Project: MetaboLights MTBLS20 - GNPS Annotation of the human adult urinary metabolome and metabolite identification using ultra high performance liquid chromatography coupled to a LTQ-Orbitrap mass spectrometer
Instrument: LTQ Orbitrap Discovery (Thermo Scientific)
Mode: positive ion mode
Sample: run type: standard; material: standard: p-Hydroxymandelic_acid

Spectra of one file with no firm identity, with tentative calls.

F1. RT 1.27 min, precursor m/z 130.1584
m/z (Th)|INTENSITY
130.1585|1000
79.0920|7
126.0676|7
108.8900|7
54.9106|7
Best ion formula, uncertain: C8H20N+.

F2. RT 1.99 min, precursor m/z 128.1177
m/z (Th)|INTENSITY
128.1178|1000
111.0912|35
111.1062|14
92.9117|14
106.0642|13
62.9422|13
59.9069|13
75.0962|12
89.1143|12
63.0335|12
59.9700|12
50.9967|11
The ion is C6H14N3+. This scan alone may not settle the call.

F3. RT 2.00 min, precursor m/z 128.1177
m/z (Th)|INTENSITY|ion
128.1178|1000|precursor
111.0913|37|C6H11N2+ (loss of NH3)
86.0138|28|
84.0556|25|C3H6N3+ (loss of C3H8)
85.0762|14|C4H9N2+ (loss of C2H5N)
93.8893|12|
65.0746|12|
83.0602|11|C4H7N2+ (loss of C2H7N)
Ion C6H14N3+, likely [M+H]+ of C6H13N3; structure open.
Candidates for C6H13N3 [M+H]+, with the chance of each: 0.17 2-(3-methyl-1,2-dihydroimidazol-4-yl)ethanamine, CN1CNC=C1CCN | 0.03 1,2,7-triazaspiro[4.4]nonane, C1CC2(CCNN2)CN1 | 0.80 something else
